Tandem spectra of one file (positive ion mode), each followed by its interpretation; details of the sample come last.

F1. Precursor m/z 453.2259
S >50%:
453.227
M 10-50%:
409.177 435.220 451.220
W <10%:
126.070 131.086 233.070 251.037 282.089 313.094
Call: Unassigned. Retention time: 2.5 min.

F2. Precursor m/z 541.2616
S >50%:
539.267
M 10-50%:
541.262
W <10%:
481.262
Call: The ion is C22H46KO12+. Another ion of the same compound would help confirm this. Some main peaks are unassigned, so the spectrum may be mixed. Retention time: 2.8 min.

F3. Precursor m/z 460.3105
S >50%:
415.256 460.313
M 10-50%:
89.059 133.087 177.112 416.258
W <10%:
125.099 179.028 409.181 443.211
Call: Tentative composition C20H46NO10+. This scan alone may not settle the call. Retention time: 2.6 min.

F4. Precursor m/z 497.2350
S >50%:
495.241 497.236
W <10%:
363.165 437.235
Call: The ion is C20H42KO11+. Another ion of the same compound would help confirm this. Retention time: 2.7 min.

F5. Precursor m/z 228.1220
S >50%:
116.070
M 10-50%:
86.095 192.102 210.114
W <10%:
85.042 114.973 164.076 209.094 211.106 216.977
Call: Tentative composition C11H18NO4+. Likely class: Carboxylic acids and derivatives. Confidence 0.64. Retention time: 1.8 min.
Fragment ions: 116.070 = C5H10NO2+ | 192.102 = C11H14NO2+ (2 H2O lost)

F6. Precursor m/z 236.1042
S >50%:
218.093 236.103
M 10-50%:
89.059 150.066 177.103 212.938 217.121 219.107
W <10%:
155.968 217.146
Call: Tentative composition C11H14N3O3+. This scan alone may not settle the call. Confidence 0.64. Retention time: 1.8 min.
Fragment ions: 150.066 = C7H8N3O+ (C4H6O2 lost) | 218.093 = C11H12N3O2+ (H2O lost) | 236.103 = C11H14N3O3+ (precursor)

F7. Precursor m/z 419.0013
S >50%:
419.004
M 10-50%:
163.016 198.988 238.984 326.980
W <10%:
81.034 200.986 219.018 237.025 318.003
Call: [M+Na]+ of C12H19Cl3O8; a weak lead is Sucralose, OCC1OC(OC2(CCl)OC(CCl)C(O)C2O)C(O)C(O)C1Cl or something close to it. This scan alone may not settle the call. Confidence 0.51. Retention time: 2.4 min.
Candidates for C12H19Cl3O8 [M+Na]+, with the chance of each: Sucralose, OCC1OC(OC2(CCl)OC(CCl)C(O)C2O)C(O)C(O)C1Cl (0.51) | OC1C(CCl)OC(OC2(CCl)OC(CCl)C(O)C2O)C(O)C1O (0.04) | OCC1(OC2OC(CCl)C(Cl)C(O)C2O)OC(CCl)C(O)C1O (0.03) | something else (0.42)
Fragment ions: 81.034 = C5H5O+ | 163.016 = C6H8ClO3+ | 200.986 = C9H7Cl2O+ | 238.984 = C6H10Cl2NaO4+ | 326.980 = C8H14Cl3O7+ (C4H5NaO lost) | 419.004 = C12H19Cl3NaO8+ (precursor)

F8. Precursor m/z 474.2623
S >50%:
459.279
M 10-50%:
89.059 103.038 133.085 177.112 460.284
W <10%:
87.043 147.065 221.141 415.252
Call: By mass alone: 103.038 C4H7O3+, 89.059 C4H9O2+, 87.043 C4H7O2+. Often a marker: 89.059 (polyethylene glycol unit); isomers are possible. Retention time: 2.7 min.

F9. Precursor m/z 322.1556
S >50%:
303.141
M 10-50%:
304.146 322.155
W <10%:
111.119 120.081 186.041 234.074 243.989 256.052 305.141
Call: Tentative composition C19H20N3O2+. This scan alone may not settle the call. Retention time: 1.9 min.

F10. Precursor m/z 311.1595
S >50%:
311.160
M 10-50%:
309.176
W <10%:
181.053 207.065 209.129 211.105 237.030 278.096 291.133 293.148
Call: Mass differences fit H2O to 293.148. Retention time: 2.4 min.

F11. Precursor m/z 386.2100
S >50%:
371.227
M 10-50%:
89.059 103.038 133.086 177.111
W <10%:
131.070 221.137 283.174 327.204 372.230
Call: Probably not a sample metabolite as such: magnesium adduct ion, MgC13H34N2O9+. Confidence 0.74. Retention time: 2.5 min.

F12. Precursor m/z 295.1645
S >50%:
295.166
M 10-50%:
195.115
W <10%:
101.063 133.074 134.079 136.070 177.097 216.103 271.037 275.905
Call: Tentative composition C15H23N2O4+. This scan alone may not settle the call. Retention time: 2.2 min.

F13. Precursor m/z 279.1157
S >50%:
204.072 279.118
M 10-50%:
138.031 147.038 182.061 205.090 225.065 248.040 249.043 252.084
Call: No confident match or formula. Retention time: 2.8 min.

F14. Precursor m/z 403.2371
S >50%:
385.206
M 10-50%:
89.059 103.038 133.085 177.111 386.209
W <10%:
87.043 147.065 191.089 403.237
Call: Probably not a sample metabolite as such: magnesium adduct ion, MgC14H36N4O6Na+. Confidence 0.73. Retention time: 2.5 min.

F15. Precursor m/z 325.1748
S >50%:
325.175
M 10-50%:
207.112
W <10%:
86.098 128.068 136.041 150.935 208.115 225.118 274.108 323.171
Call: Likely formula C16H24N2O5 ([M+H]+, ion C16H25N2O5+). This scan alone may not settle the call. Confidence 0.76. Retention time: 2.2 min.
Fragment ions: 207.112 = C11H15N2O2+

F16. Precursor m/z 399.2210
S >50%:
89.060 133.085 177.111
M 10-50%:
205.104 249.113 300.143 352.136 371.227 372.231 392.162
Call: Likely formula C17H34O10 ([M+H]+, ion C17H35O10+). Confidence 0.75. Retention time: 2.7 min.
Candidates for C17H34O10 [M+H]+, with the chance of each: O=C(O)CCOCCOCCOCCOCCOCCOCCOCCO (0.48) | COC(=O)COCCOCCOCCOCCOCCOCCOCCO (0.04) | something else (0.48)
Fragment ions: 89.060 = C4H9O2+ | 133.085 = C6H13O3+ | 177.111 = C8H17O4+ | 371.227 = C16H35O9+ (CO lost)

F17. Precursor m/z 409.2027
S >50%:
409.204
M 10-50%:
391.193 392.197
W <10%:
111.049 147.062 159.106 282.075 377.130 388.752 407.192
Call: Mass differences fit H2O to 391.193. Retention time: 2.4 min.

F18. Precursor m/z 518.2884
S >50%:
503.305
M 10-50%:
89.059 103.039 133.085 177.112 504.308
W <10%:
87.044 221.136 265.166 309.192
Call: By mass alone: 103.039 C4H7O3+, 89.059 C4H9O2+. Often a marker: 89.059 (polyethylene glycol unit); isomers are possible. Retention time: 2.8 min.

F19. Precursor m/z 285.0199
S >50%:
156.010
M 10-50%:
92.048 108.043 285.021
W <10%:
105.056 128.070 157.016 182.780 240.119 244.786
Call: Likely Sulfachloropyridazine, Nc1ccc(S(=O)(=O)Nc2ccc(Cl)nn2)cc1 (C10H9ClN4O2S, [M+H]+). Confidence 0.87. Retention time: 2.7 min.
Candidates for C10H9ClN4O2S [M+H]+, with the chance of each: Sulfachloropyridazine, Nc1ccc(S(=O)(=O)Nc2ccc(Cl)nn2)cc1 (0.87) | Sulfaclozine, Nc1ccc(S(=O)(=O)Nc2cncc(Cl)n2)cc1 (0.04) | something else (0.09)
Fragment ions: 108.043 = C4H4N4+• | 285.021 = C10H10ClN4O2S+ (precursor)

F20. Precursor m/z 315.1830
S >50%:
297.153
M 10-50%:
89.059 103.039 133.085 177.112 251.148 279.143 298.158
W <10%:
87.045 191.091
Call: Probably not a sample metabolite as such: magnesium adduct ion, MgC15H31O3S+. Confidence 0.50. Retention time: 2.1 min.

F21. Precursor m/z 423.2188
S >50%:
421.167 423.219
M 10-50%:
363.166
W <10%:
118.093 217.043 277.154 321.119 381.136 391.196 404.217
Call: Tentative composition C26H32ClN2O+. This scan alone may not settle the call. Retention time: 2.5 min.

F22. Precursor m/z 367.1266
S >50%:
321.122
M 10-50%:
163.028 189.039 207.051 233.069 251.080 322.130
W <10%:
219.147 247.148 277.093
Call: Likely formula C20H18N2O5 ([M+H]+, ion C20H19N2O5+). This scan alone may not settle the call. Confidence 0.73. Retention time: 2.1 min.
Fragment ions: 207.051 = C10H9NO4+• | 233.069 = C12H11NO4+• | 247.148 = C19H19+ | 251.080 = C15H11N2O2+ | 321.122 = C19H17N2O3+ (CH2O2 lost) | 322.130 = C19H18N2O3+•

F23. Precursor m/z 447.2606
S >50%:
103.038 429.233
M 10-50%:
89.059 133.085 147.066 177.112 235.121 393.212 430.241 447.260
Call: By mass alone: 103.038 C4H7O3+, 89.059 C4H9O2+. Often a marker: 89.059 (polyethylene glycol unit); isomers are possible. Retention time: 2.6 min.

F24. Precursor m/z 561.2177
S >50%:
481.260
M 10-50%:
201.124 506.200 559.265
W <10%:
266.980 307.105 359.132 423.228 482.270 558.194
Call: Mass differences fit SO3 to 481.260. Retention time: 2.5 min.

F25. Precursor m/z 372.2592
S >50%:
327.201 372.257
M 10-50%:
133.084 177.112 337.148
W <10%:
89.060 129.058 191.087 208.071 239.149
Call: Mass differences fit C2H7N to 327.201. By mass alone: 89.060 C4H9O2+. Retention time: 2.3 min.

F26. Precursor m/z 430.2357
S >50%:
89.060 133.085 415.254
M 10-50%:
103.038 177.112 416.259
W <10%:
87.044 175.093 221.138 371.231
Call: By mass alone: 103.038 C4H7O3+, 89.060 C4H9O2+. Often a marker: 89.060 (polyethylene glycol unit); isomers are possible. Retention time: 2.6 min.

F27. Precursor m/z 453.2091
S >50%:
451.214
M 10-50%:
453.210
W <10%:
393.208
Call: The ion is C18H38KO10+. Another ion of the same compound would help confirm this. Some main peaks are unassigned, so the spectrum may be mixed. Retention time: 2.6 min.

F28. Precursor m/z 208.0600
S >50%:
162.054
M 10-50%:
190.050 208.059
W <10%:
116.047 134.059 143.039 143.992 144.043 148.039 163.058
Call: Likely formula C10H9NO4 ([M+H]+, ion C10H10NO4+). This scan alone may not settle the call. Confidence 0.92. Retention time: 2.0 min.
Fragment ions: 162.054 = C9H8NO2+ (CH2O2 lost) | 190.050 = C10H8NO3+ (H2O lost) | 208.059 = C10H10NO4+ (precursor)

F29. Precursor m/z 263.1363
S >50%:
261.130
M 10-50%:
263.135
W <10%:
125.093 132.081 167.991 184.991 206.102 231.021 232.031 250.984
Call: Tentative composition C12H20N2NaO3+. Another ion of the same compound would help confirm this. Retention time: 1.8 min.

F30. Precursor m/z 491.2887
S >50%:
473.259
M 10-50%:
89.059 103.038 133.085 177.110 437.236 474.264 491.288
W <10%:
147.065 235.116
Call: Tentative composition C28H44O5P+. The call may need more than this one scan. Retention time: 2.7 min.

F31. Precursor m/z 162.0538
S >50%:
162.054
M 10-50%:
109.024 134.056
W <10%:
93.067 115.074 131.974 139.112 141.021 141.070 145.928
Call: Tentative composition C9H8NO2+. This scan alone may not settle the call. Retention time: 2.0 min.

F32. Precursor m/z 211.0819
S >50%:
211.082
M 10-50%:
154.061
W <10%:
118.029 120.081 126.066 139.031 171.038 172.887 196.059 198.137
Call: [M+H]+ of C8H10N4O3; a weak lead is 1,3,7-trimethyluric acid, Cn1c(=O)c2c(nc(O)n2C)n(C)c1=O or something close to it. Retention time: 1.9 min.

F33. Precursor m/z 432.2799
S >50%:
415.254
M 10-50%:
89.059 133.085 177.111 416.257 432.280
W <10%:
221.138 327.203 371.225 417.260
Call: Likely Nonaethylene glycol, OCCOCCOCCOCCOCCOCCOCCOCCOCCO (C18H38O10, [M+NH4]+). Likely class: Organooxygen compounds. Confidence 0.87. Retention time: 2.6 min.
Candidates for C18H38O10 [M+NH4]+, with the chance of each: Nonaethylene glycol, OCCOCCOCCOCCOCCOCCOCCOCCOCCO (0.87) | something else (0.13)
Fragment ions: 89.059 = C4H9O2+ | 133.085 = C6H13O3+ | 177.111 = C8H17O4+ | 221.138 = C10H21O5+ | 415.254 = C18H39O10+ (NH3 lost) | 432.280 = C18H42NO10+ (precursor)

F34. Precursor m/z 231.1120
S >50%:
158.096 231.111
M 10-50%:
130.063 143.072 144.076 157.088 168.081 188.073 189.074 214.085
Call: Tentative formulas, best first: C13H15N2O2+ (47% of fragment height). If right, neutral C13H14N2O2, [M+H]+. Assuming C13H15N2O2+: peaks explained: 214.085 C13H12NO2+, 168.081 C12H10N+, 158.096 C11H12N+. Mass differences fit NH3 to 214.085. Retention time: 2.2 min.

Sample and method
Source: Homo sapiens
Instrument: maXis
Study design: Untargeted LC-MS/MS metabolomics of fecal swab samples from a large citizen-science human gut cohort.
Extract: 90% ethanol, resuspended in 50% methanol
Material: feces
Clinical group: unhealthy (not otherwise specified)
Study: AmericanGut3K dataset
MassIVE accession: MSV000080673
